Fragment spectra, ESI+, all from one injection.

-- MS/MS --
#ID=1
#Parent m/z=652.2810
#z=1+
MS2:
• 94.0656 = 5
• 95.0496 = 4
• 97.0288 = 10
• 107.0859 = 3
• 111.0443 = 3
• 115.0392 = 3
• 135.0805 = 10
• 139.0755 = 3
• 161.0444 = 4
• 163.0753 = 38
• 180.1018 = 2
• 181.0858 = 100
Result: Tentative composition C28H46NO16+. Estimated probability 0.51. It comes off at 5.0 min.

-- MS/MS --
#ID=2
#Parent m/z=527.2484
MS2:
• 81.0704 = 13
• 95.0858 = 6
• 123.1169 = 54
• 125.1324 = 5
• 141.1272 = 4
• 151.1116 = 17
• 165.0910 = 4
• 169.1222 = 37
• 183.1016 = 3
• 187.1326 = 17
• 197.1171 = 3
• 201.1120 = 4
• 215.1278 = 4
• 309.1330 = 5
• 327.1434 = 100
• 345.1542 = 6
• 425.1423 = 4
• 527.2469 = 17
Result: Tentative composition C26H39O11+. Estimated probability 0.82. It comes off at 5.0 min.

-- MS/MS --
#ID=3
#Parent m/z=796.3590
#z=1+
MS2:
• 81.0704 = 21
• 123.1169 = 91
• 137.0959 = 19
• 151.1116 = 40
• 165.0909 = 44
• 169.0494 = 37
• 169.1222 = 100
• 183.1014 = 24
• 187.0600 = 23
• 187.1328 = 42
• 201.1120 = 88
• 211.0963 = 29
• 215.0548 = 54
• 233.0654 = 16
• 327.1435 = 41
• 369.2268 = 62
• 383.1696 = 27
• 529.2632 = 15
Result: By mass alone: 123.1169 C9H15+, 81.0704 C6H9+. It comes off at 5.0 min.

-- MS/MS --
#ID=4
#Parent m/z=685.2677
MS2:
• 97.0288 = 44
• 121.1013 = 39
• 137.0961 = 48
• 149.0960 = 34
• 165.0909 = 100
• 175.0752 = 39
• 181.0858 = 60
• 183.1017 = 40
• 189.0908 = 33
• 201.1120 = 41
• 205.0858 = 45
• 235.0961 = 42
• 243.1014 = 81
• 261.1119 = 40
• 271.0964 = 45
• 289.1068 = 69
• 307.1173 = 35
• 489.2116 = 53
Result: Tentative composition C32H45O16+. Estimated probability 0.79. It comes off at 5.0 min.

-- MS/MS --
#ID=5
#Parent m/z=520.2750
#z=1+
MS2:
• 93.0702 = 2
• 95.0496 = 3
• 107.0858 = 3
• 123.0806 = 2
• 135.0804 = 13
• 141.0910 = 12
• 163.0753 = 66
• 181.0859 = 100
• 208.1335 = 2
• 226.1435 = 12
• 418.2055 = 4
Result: C24H42NO11+; most likely C24H38O11 as [M+NH4]+. No structure assigned. Another ion of the same compound would help confirm this. Estimated probability 0.84. It comes off at 5.1 min.

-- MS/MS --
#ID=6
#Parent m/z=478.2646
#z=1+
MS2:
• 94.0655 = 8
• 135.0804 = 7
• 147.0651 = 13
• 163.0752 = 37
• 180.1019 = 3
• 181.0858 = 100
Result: Tentative composition C22H40NO10+. Estimated probability 0.78. It comes off at 5.1 min.

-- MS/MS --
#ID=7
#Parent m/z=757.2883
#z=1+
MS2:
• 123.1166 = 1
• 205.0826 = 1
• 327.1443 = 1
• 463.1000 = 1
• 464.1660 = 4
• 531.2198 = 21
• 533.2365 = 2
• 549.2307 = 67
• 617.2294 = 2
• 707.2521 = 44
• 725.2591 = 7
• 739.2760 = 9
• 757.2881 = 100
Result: Tentative formulas, best first: C43H41N4O9+ (86% of fragment height). It comes off at 5.1 min.

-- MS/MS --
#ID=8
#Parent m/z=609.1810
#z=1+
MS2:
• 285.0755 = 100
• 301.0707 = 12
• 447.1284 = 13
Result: Mass differences fit C6H10O5 to 447.1284, C12H20O10 to 285.0755. Fragment formulas: 447.1284 C22H23O10+, 301.0707 C16H13O6+. Composition C28H33O15+; not identified further. It comes off at 5.1 min.

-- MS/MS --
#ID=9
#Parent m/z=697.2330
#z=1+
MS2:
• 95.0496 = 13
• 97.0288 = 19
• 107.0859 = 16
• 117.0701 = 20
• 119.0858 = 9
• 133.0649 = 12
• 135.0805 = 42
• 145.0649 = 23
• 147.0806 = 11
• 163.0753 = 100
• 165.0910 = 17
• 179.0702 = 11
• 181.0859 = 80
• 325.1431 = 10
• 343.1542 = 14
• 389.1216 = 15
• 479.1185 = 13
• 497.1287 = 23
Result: Tentative composition C32H41O17+. Estimated probability 0.78. It comes off at 5.1 min.

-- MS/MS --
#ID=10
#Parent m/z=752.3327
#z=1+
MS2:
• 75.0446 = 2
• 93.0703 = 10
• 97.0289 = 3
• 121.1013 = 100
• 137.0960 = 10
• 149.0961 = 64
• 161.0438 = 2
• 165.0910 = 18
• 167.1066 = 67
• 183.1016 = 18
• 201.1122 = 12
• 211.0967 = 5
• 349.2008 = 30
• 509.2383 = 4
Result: By mass alone: 121.1013 C9H13+, 93.0703 C7H9+. Tentative formulas, best first: C33H54NO18+ (98% of fragment height). If right, neutral C33H50O18, [M+NH4]+. It comes off at 5.1 min.

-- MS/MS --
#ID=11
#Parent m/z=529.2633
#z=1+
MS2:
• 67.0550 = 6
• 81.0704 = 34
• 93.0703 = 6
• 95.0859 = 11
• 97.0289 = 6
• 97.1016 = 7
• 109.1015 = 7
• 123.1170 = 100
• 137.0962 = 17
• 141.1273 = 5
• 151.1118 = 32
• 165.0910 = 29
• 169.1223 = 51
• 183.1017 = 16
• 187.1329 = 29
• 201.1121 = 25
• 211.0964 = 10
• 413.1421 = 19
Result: C26H41O11+; most likely C26H40O11 as [M+H]+. No structure assigned. Estimated probability 0.81. It comes off at 5.1 min.

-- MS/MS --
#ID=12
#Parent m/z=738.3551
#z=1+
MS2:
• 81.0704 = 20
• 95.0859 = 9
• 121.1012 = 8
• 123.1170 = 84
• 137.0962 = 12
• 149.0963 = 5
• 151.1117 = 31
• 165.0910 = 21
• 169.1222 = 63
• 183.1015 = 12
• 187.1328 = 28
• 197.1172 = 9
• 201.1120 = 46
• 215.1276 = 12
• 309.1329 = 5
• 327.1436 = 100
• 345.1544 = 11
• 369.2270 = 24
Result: Main product ions: 201.1120 C10H17O4+, 169.1222 C10H17O2+, 151.1117 C10H15O+, 123.1170 C9H15+. C33H56NO17+; most likely C33H52O17 as [M+NH4]+. No structure assigned. Estimated probability 0.79. It comes off at 5.2 min.

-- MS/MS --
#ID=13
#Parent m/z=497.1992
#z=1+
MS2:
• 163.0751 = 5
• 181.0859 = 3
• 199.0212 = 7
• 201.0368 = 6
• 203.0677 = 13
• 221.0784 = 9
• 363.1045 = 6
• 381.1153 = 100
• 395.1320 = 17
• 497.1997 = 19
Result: Tentative composition C24H33O11+. A better scan would help confirm this. It comes off at 5.2 min.

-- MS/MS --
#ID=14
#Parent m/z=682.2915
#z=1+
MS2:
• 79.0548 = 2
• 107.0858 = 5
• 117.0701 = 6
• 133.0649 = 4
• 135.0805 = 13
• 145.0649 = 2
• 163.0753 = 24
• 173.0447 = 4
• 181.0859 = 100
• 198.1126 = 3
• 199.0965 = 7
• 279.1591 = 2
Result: C29H48NO17+; most likely C29H44O17 as [M+NH4]+. No structure assigned. Estimated probability 0.87. It comes off at 5.2 min.

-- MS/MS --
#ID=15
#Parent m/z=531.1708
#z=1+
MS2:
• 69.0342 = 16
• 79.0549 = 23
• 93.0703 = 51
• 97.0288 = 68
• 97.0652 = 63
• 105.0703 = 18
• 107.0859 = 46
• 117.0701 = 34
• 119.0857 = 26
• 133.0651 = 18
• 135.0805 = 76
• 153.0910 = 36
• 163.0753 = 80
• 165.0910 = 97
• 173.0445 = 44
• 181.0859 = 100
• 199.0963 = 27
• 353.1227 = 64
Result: Assigned ions: 181.0859 C10H13O3+, 165.0910 C10H13O2+, 163.0753 C10H11O2+. Tentative composition C23H31O14+. Estimated probability 0.78. It comes off at 5.2 min.

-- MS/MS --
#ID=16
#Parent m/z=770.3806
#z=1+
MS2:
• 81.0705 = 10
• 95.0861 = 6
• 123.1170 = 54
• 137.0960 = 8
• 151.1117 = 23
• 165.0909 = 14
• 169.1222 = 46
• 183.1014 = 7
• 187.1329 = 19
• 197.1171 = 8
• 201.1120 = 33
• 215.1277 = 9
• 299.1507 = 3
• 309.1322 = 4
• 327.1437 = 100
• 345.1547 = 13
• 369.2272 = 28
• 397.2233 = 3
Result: By mass alone: 123.1170 C9H15+, 95.0861 C7H11+, 81.0705 C6H9+. It comes off at 5.2 min.

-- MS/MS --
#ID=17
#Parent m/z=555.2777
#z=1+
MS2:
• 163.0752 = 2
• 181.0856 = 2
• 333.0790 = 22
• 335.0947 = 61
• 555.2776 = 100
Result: Assigned ions: 335.0947 C11H20NaO10+, 163.0752 C10H11O2+. C26H44NaO11+; most likely C26H44O11 as [M+Na]+. No structure assigned. Estimated probability 0.87. It comes off at 5.3 min.

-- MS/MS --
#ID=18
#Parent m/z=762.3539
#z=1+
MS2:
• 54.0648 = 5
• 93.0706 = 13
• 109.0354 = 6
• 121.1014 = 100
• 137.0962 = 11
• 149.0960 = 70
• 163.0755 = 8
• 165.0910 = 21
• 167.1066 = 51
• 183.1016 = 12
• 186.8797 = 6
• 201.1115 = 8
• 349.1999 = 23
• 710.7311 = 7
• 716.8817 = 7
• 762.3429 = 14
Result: C35H56NO17+; most likely C35H52O17 as [M+NH4]+. No structure assigned. Estimated probability 0.82. It comes off at 5.3 min.

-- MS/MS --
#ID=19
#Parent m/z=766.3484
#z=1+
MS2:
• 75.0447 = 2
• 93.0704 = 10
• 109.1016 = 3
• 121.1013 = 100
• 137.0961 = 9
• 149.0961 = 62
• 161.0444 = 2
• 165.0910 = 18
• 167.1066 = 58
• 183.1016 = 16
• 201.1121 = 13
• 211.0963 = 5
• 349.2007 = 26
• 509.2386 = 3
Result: Tentative composition C34H56NO18+. Estimated probability 0.51. It comes off at 5.3 min.

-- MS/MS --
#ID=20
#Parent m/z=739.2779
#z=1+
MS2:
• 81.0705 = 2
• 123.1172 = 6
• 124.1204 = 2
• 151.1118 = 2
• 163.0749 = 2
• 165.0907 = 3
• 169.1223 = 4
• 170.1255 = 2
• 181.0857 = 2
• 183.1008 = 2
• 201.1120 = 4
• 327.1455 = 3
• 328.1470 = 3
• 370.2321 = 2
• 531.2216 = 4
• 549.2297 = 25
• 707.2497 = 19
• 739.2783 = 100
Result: Composition C33H48NaO17+; not identified further. Another ion of the same compound would help confirm this. It comes off at 5.4 min.

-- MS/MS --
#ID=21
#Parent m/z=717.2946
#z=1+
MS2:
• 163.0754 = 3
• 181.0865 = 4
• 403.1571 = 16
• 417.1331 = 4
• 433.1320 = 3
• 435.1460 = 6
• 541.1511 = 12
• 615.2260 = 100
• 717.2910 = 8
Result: C31H50NaO17+; most likely C31H50O17 as [M+Na]+. No structure assigned. Another ion of the same compound would help confirm this. Estimated probability 0.85. It comes off at 5.4 min.

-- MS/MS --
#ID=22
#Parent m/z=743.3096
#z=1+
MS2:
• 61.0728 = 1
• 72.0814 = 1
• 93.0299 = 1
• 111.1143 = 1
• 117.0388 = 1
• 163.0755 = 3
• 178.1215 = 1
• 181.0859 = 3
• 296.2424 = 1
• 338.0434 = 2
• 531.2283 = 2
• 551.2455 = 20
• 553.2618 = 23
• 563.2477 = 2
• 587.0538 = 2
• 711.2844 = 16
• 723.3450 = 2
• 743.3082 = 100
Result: Mass differences fit CH4O to 711.2844. By mass alone: 72.0814 C4H10N+. It comes off at 5.4 min.

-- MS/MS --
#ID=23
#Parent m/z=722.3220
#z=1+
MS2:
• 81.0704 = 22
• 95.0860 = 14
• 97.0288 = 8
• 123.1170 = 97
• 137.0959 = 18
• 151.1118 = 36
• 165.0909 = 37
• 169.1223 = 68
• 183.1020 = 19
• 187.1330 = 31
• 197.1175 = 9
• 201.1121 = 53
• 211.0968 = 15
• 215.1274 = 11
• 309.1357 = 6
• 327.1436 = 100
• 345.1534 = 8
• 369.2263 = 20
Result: Assigned ions: 201.1121 C10H17O4+, 169.1223 C10H17O2+, 165.0909 C10H13O2+, 123.1170 C9H15+. C32H52NO17+; most likely C32H48O17 as [M+NH4]+. No structure assigned. Estimated probability 0.82. It comes off at 5.5 min.

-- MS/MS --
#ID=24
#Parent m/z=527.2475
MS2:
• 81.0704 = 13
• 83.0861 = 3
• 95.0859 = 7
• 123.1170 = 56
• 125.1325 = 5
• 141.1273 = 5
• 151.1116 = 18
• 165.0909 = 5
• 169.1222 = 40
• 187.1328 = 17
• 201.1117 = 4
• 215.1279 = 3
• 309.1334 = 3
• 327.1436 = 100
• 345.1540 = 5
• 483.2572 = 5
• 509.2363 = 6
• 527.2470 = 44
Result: Assigned ions: 187.1328 C10H19O3+, 169.1222 C10H17O2+, 151.1116 C10H15O+, 123.1170 C9H15+, 95.0859 C7H11+, 81.0704 C6H9+. Tentative composition C26H39O11+. Estimated probability 0.82. It comes off at 5.5 min.

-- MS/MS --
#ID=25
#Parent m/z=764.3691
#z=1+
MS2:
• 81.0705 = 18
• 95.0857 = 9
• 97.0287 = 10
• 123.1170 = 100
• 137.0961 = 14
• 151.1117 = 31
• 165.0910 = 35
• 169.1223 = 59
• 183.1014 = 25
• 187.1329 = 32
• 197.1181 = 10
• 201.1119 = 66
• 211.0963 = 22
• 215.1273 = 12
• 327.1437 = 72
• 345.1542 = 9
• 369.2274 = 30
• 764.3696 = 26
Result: Peaks explained: 327.1437 C16H23O7+, 201.1119 C10H17O4+, 169.1223 C10H17O2+, 123.1170 C9H15+. Tentative composition C35H58NO17+. Estimated probability 0.51. It comes off at 5.5 min.

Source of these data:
Species: Valeriana officinalis
Instrument: Orbitrap Fusion
Run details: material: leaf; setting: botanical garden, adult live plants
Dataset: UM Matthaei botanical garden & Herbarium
